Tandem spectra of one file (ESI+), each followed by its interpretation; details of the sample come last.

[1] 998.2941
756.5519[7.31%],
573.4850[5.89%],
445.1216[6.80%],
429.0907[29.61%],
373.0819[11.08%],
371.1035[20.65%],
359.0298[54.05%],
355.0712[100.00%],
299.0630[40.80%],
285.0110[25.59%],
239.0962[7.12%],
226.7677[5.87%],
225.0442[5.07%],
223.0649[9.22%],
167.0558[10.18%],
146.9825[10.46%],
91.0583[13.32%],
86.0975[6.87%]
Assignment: Likely siloxane background ion. (p = 0.95). Eluted at 10.1 min. CE 25.

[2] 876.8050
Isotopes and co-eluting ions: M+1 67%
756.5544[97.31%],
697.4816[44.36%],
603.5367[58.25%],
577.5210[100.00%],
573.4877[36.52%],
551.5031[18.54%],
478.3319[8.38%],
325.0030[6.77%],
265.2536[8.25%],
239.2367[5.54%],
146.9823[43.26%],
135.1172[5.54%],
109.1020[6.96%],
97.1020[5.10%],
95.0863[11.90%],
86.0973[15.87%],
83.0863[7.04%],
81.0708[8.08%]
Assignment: The ion is C55H106NO6+. Some main peaks are unassigned, so the spectrum may be mixed. Eluted at 10.1 min. CE 25.

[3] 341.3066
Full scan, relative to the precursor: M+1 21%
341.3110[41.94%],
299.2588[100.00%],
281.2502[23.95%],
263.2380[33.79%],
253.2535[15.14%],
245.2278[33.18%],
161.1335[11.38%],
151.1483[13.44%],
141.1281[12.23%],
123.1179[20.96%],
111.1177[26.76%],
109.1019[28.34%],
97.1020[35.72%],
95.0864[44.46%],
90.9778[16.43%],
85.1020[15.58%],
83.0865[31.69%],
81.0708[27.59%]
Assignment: The ion is C21H41O3+. Possibly formed in the source. (p = 0.99). Eluted at 10.0 min. CE 25.

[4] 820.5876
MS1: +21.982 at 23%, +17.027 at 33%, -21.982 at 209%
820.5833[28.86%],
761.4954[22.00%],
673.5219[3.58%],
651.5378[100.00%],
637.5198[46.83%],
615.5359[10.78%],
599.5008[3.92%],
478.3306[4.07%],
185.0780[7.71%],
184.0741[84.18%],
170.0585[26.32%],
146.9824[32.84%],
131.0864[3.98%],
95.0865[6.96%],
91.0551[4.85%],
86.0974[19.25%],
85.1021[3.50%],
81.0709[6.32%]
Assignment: Tentatively CCC=CCC=CCC=CCC=CCC=CCC=CCCC(=O)OC(COC(=O)CCCCCCCCCCCCCCCCC)COP(=O)(O)OCCN(C)C or a related isomer (C47H82NO8P, [M+H]+). Class: Glycerophospholipids. A better scan would help confirm this. (p = 0.52). Eluted at 10.1 min. CE 25.
Chance of each structure for C47H82NO8P [M+H]+: CCC=CCC=CCC=CCC=CCC=CCC=CCCC(=O)OC(COC(=O)CCCCCCCCCCCCCCCCC)COP(=O)(O)OCCN(C)C (33%) | CCC=CCC=CCC=CCC=CCC=CCC=CCCC(=O)OCC(COP(=O)(O)OCCN(C)C)OC(=O)CCCCCCCCCCCCCCCCC (26%) | CCC=CCC=CCC=CCC=CCCCCCCC(=O)OC(COC(=O)CCCCCCCCCC=CCC=CCCCCC)COP(=O)(O)OCCN(C)C (4%) | other (37%)

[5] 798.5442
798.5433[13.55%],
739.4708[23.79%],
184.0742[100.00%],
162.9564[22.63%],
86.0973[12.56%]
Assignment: Likely formula C42H82NO8P ([M+K]+, ion C42H82KNO8P+). Class: Glycerophospholipids. (p = 0.89) The spectrum may be mixed. Eluted at 10.2 min. CE 25.

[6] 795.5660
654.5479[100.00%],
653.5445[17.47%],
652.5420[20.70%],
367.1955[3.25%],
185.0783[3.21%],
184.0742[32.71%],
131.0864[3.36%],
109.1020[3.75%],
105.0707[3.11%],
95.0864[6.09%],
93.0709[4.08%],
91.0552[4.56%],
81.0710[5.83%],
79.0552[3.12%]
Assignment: Losses from the precursor: C2H8NO4P to 654.5479. Small ions: 95.0864 C7H11+, 81.0710 C6H9+. No confident formula. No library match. Eluted at 10.2 min. CE 25.

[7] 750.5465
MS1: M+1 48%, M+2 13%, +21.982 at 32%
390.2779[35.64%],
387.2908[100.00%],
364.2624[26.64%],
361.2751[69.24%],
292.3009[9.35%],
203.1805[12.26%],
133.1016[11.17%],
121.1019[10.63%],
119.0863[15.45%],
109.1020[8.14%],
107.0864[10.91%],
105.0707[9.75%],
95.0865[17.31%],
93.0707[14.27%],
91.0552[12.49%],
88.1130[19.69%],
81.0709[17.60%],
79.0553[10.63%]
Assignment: The ion is C43H77NO7P+. Eluted at 10.0 min. CE 25.

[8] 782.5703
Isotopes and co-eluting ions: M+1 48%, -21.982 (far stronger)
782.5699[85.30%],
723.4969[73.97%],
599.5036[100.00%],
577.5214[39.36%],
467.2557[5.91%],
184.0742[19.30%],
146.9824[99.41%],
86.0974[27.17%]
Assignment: The ion is C42H82NNaO8P+. Class: Glycerophospholipids. (p = 0.97). Eluted at 10.1 min. CE 25.

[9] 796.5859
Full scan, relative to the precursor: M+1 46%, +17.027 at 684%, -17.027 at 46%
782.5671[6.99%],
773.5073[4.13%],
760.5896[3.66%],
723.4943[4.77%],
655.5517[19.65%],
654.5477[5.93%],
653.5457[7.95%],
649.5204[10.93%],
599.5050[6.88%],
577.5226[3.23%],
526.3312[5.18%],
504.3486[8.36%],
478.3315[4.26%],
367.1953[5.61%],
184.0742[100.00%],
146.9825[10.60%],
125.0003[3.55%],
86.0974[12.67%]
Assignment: Tentative composition C45H83NO8P+. Eluted at 10.2 min. CE 25.

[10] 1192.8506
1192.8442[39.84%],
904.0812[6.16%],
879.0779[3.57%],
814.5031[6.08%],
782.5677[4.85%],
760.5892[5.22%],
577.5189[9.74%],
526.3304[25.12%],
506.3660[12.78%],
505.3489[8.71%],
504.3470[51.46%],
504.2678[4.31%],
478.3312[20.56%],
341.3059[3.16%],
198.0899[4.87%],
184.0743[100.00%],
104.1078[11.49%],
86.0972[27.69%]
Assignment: Small ions: 104.1078 C5H14NO+, 86.0972 C5H12N+. No confident formula. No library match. Eluted at 10.2 min. CE 25.

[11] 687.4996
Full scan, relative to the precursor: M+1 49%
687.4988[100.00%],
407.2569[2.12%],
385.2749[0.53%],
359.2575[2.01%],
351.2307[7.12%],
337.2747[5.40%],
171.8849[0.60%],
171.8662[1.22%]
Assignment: Tentative composition C43H68NaO5+. Eluted at 10.0 min. CE 25.

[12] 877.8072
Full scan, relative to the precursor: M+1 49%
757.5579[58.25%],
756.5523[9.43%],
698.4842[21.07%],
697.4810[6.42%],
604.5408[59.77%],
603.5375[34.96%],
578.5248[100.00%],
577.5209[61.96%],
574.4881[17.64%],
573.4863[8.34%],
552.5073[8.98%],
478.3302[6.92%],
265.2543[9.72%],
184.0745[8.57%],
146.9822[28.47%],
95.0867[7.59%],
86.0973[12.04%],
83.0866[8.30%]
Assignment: The ion is C55H106NO6+. What was isolated is the M+1 isotope of that ion. Eluted at 10.1 min. CE 25.

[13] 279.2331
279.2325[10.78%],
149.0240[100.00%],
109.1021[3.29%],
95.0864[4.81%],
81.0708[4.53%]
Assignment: The ion is C18H31O2+. Some main peaks are unassigned, so the spectrum may be mixed. The spectrum may be mixed. Eluted at 10.0 min. CE 25.

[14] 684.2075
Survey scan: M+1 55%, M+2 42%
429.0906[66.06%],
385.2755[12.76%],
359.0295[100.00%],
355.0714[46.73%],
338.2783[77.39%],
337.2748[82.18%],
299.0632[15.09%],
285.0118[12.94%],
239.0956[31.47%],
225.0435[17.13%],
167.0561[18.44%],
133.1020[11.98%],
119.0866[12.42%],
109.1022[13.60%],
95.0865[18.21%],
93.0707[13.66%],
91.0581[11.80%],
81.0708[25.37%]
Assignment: Likely siloxane background ion. (p = 0.95). Eluted at 10.0 min. CE 25.

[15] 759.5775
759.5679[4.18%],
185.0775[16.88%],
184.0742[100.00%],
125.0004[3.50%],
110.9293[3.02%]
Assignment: Likely the lipid PC 34:2 (C42H80NO8P, [M+H]+). What was isolated is the M+1 isotope of that ion. (p = 0.88). Eluted at 10.2 min. CE 25.

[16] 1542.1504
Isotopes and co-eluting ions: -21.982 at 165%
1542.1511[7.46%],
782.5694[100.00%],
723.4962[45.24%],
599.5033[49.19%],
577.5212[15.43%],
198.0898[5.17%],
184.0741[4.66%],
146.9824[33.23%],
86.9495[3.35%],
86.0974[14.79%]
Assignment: Tentative composition C84H164N2NaO16P2+. This ion alone may not settle the call. Some main peaks are unassigned, so the spectrum may be mixed. Eluted at 10.2 min. CE 25.

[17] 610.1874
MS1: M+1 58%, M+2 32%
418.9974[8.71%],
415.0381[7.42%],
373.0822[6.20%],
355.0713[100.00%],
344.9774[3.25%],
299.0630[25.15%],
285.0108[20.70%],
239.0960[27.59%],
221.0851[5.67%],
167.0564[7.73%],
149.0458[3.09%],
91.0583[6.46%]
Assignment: Likely siloxane background ion. (p = 0.95). Eluted at 10.2 min. CE 25.

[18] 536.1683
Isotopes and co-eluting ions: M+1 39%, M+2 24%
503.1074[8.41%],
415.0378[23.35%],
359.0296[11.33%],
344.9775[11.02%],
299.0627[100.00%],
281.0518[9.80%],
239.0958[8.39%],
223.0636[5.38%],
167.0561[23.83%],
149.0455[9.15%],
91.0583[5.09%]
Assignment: Likely siloxane background ion. (p = 0.95). Eluted at 10.1 min. CE 25.

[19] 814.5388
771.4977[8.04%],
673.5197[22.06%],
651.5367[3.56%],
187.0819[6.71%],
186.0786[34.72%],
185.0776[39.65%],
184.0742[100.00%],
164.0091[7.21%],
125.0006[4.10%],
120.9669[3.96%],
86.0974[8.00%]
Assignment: Tentative composition C45H78NNaO8P+. Class: Glycerophospholipids. (p = 0.78) The spectrum may be mixed. Eluted at 10.2 min. CE 25.

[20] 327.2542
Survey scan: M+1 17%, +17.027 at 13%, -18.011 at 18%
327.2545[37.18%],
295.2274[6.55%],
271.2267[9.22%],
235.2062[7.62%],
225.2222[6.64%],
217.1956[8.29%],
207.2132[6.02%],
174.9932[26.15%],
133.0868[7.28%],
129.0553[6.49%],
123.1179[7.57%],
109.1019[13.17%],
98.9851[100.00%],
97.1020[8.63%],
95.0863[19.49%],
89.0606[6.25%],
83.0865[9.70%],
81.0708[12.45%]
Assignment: The ion is C19H35O4+. A better scan would help confirm this. Some main peaks are unassigned, so the spectrum may be mixed. Eluted at 10.0 min. CE 25.

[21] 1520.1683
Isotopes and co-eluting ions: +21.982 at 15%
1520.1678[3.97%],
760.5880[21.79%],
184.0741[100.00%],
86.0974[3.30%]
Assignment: Likely the lipid PC 34:1 (C42H82NO8P, [2M+H]+). This ion alone may not settle the call. (p = 0.87). Eluted at 10.2 min. CE 25.

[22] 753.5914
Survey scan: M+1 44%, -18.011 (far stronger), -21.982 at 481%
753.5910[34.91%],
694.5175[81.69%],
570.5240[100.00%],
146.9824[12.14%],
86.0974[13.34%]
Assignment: The ion is C41H83N2NaO6P+. Eluted at 10.1 min. CE 25.

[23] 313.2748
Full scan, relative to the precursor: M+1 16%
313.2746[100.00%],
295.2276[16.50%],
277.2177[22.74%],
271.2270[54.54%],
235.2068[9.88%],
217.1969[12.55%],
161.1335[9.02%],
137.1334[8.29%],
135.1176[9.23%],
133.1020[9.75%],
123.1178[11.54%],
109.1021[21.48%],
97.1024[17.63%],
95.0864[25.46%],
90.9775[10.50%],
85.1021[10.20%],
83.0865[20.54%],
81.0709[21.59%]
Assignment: The ion is C19H37O3+. Possibly formed in the source. (p = 0.99). Eluted at 10.0 min. CE 25.

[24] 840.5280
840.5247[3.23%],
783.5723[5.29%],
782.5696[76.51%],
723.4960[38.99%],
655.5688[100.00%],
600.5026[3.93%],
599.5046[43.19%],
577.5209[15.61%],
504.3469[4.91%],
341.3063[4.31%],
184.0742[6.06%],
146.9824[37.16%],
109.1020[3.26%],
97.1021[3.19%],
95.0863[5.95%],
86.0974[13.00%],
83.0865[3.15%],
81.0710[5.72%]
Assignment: Small ions: 95.0863 C7H11+, 86.0974 C5H12N+, 81.0710 C6H9+. No confident formula. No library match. The spectrum may be mixed. Eluted at 10.1 min. CE 25.

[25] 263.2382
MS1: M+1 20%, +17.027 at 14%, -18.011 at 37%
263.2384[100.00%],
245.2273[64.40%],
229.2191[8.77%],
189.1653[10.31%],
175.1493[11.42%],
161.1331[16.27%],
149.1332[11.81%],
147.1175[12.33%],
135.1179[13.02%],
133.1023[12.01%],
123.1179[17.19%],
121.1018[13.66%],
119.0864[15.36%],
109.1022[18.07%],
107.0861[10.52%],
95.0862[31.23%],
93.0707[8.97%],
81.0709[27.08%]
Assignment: The ion is C18H31O+. Class: Fatty Acyls. (p = 1.00). Eluted at 10.0 min. CE 25.

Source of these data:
Sample origin: Mus musculus
Mass spectrometer: Thermo Q Exactive Plus Orbitrap
This injection: time: 16 weeks; treatment: high-fat diet; method: positive mode, reversed phase C18; genotype: wild type; material: liver
Study: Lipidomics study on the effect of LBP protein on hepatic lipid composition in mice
